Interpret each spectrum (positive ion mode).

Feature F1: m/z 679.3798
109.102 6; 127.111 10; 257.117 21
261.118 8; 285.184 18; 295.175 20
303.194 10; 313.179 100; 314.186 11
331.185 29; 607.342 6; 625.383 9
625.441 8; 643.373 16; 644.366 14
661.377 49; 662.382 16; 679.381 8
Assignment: Best ion formula, uncertain: C40H55O9+. This ion alone may not settle the call. RT = 719 s

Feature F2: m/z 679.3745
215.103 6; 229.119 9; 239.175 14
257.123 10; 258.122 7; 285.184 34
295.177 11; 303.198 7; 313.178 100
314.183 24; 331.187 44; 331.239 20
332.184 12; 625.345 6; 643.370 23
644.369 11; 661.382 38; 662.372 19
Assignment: Best ion formula, uncertain: C40H55O9+. This ion alone may not settle the call. RT = 718 s

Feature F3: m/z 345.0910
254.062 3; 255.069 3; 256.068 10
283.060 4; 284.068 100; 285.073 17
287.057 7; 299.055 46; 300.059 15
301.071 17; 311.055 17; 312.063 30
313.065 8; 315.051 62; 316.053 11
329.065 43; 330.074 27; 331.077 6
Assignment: Best ion formula, uncertain: C18H17O7+. RT = 690 s.
Chance of each structure for C18H16O7 [M+H]+: Cirsilineol, COc1cc(-c2cc(=O)c3c(O)c(OC)c(OC)cc3o2)ccc1O 12% | COc1cc2c(=O)cc(-c3cc(O)c(O)c(O)c3)oc2c(C)c1OC 3% | COc1cc(-c2cc(=O)c3c(OC)cc(O)cc3o2)cc(OC)c1O 3% | other 82%

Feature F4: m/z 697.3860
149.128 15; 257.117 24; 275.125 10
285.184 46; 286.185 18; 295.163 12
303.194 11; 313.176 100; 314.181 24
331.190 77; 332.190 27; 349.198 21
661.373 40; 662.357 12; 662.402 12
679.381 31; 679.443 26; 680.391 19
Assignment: Losses from the precursor: H2O to 679.381. Best ion formula, uncertain: C40H57O10+. This scan alone may not settle the call. RT = 717 s

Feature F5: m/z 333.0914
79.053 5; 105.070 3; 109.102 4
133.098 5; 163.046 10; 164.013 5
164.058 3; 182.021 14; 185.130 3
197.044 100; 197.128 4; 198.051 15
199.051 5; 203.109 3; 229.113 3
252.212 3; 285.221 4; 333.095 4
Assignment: Peaks explained: 197.044 C9H9O5+, 79.053 C6H7+. Best ion formula, uncertain: C17H17O7+. RT = 558 s.
Chance of each structure for C17H16O7 [M+H]+: COc1c(O)cc2c(c1OC)OC(c1cc(O)ccc1O)CC2=O 8% | Dioclein, COc1cc2c(c(O)c1OC)C(=O)CC(c1cc(O)ccc1O)O2 8% | 5,2',5'-trihydroxy-7,8-dimethoxyflavanone, COc1cc(O)c2c(c1OC)OC(c1cc(O)ccc1O)CC2=O 4% | CCOc1c(O)cc2c(c1O)C(=O)CC(c1cccc(O)c1O)O2 3% | other 77%

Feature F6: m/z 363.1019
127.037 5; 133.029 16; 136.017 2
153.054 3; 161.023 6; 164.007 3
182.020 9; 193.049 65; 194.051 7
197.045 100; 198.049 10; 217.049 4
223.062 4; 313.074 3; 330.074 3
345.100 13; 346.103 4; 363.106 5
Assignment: Reads as metal adduct ion. RT = 546 s

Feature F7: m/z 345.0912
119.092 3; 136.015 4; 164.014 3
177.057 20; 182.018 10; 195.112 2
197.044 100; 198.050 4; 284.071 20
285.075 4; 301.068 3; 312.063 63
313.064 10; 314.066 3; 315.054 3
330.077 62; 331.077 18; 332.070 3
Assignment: Reads as metal adduct ion. RT = 665 s

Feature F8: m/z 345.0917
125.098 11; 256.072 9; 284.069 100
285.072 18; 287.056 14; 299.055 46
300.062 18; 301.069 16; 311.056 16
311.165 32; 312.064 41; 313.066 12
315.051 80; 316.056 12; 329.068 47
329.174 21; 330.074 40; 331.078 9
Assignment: Best ion formula, uncertain: C18H17O7+. RT = 688 s.
Chance of each structure for C18H16O7 [M+H]+: Cirsilineol, COc1cc(-c2cc(=O)c3c(O)c(OC)c(OC)cc3o2)ccc1O 12% | COc1cc2c(=O)cc(-c3cc(O)c(O)c(O)c3)oc2c(C)c1OC 3% | COc1cc(-c2cc(=O)c3c(OC)cc(O)cc3o2)cc(OC)c1O 3% | other 82%

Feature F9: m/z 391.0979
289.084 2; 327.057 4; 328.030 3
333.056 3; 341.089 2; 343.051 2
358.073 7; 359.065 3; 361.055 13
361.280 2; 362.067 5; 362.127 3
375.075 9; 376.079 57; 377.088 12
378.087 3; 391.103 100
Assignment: Reads as metal adduct ion. RT = 604 s

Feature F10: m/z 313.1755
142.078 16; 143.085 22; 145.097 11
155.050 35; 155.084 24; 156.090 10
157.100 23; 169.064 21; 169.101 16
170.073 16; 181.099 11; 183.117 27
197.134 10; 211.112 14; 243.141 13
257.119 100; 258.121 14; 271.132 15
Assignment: Losses from the precursor: C3H6 to 271.132. Best ion formula, uncertain: C20H25O3+. RT = 624 s

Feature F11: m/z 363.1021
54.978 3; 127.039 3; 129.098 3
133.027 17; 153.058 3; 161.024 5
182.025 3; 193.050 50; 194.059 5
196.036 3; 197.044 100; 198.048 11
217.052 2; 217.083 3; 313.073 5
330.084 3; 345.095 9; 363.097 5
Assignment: Reads as metal adduct ion. RT = 545 s

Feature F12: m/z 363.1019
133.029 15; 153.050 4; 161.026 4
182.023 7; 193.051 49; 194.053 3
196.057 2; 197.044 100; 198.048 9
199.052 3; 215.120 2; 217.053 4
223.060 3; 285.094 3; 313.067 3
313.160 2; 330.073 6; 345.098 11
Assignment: Reads as metal adduct ion. RT = 546 s

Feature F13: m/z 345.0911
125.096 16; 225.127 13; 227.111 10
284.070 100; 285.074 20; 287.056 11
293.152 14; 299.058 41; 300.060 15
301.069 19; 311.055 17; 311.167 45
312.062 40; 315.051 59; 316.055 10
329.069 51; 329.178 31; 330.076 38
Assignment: Best ion formula, uncertain: C18H17O7+. RT = 687 s.
Chance of each structure for C18H16O7 [M+H]+: Cirsilineol, COc1cc(-c2cc(=O)c3c(O)c(OC)c(OC)cc3o2)ccc1O 12% | COc1cc2c(=O)cc(-c3cc(O)c(O)c(O)c3)oc2c(C)c1OC 3% | COc1cc(-c2cc(=O)c3c(OC)cc(O)cc3o2)cc(OC)c1O 3% | other 82%

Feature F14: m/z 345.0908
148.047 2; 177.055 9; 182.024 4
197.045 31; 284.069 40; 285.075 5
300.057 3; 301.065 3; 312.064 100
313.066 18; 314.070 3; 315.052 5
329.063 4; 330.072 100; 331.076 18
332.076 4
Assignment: Reads as metal adduct ion. RT = 666 s

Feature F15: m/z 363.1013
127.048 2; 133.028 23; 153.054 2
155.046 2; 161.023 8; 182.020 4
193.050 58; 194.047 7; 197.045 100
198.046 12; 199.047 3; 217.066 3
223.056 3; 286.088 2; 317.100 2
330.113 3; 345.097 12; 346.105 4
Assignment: Reads as metal adduct ion. RT = 545 s

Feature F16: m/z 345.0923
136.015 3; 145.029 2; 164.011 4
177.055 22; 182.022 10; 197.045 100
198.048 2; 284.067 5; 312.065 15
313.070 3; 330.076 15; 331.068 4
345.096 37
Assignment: Best ion formula, uncertain: C18H17O7+. This scan alone may not settle the call. RT = 665 s

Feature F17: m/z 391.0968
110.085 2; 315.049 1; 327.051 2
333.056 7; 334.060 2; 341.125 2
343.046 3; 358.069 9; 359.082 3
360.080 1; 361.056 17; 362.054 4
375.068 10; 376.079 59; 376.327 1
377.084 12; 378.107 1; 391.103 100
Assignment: Reads as metal adduct ion. RT = 605 s

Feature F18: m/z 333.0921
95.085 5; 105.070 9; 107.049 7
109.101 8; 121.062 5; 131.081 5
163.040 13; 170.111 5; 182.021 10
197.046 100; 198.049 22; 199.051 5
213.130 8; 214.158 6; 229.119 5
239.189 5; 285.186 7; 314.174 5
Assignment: Main product ions: 197.046 C9H9O5+, 163.040 C9H7O3+. Best ion formula, uncertain: C17H17O7+. RT = 558 s.
Chance of each structure for C17H16O7 [M+H]+: COc1c(O)cc2c(c1OC)OC(c1cc(O)ccc1O)CC2=O 8% | Dioclein, COc1cc2c(c(O)c1OC)C(=O)CC(c1cc(O)ccc1O)O2 8% | 5,2',5'-trihydroxy-7,8-dimethoxyflavanone, COc1cc(O)c2c(c1OC)OC(c1cc(O)ccc1O)CC2=O 4% | CCOc1c(O)cc2c(c1O)C(=O)CC(c1cccc(O)c1O)O2 3% | other 77%

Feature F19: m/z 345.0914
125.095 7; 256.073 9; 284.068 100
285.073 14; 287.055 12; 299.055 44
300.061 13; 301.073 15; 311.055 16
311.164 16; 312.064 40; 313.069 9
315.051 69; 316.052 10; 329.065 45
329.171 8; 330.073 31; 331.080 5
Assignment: Best ion formula, uncertain: C18H17O7+. RT = 688 s.
Chance of each structure for C18H16O7 [M+H]+: Cirsilineol, COc1cc(-c2cc(=O)c3c(O)c(OC)c(OC)cc3o2)ccc1O 12% | COc1cc2c(=O)cc(-c3cc(O)c(O)c(O)c3)oc2c(C)c1OC 3% | COc1cc(-c2cc(=O)c3c(OC)cc(O)cc3o2)cc(OC)c1O 3% | other 82%

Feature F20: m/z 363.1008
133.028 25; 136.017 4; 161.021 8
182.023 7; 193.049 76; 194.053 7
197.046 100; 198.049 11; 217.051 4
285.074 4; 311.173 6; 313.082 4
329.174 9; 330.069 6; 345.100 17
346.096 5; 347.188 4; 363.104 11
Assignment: Reads as metal adduct ion. RT = 549 s

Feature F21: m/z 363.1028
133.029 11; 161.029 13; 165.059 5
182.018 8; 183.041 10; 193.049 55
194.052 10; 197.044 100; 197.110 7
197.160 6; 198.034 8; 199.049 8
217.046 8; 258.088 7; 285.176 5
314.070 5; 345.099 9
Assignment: Reads as metal adduct ion. RT = 544 s

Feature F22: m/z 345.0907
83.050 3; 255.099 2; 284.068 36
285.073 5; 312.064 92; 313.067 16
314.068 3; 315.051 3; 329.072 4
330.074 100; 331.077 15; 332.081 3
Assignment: Best ion formula, uncertain: C18H17O7+. RT = 672 s.
Chance of each structure for C18H16O7 [M+H]+: Nevadensin, COc1ccc(-c2cc(=O)c3c(O)c(OC)c(O)c(OC)c3o2)cc1 6% | COc1cccc(-c2oc3cc(O)cc(O)c3c(=O)c2OC)c1OC 4% | other 90%

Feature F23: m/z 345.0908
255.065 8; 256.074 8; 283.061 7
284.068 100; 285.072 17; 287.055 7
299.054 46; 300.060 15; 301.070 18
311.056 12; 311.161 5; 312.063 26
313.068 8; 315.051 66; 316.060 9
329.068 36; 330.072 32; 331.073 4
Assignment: Reads as metal adduct ion. RT = 691 s

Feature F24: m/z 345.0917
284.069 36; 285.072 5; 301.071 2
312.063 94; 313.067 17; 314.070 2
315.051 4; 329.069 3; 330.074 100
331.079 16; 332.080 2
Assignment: Best ion formula, uncertain: C18H17O7+. RT = 670 s.
Chance of each structure for C18H16O7 [M+H]+: Nevadensin, COc1ccc(-c2cc(=O)c3c(O)c(OC)c(O)c(OC)c3o2)cc1 6% | COc1cccc(-c2oc3cc(O)cc(O)c3c(=O)c2OC)c1OC 4% | other 90%

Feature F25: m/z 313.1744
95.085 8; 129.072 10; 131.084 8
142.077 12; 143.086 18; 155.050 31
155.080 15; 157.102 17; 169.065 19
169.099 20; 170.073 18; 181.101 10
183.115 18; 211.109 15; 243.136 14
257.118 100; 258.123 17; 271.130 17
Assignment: Losses from the precursor: C3H6 to 271.130. Best ion formula, uncertain: C20H25O3+. RT = 623 s

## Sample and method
Source: Eremophila platycalyx
Acquired on: micrOTOF-Q II
Material: leaf extract
Setting: eremean
Phylogenetic clade: h11
Study: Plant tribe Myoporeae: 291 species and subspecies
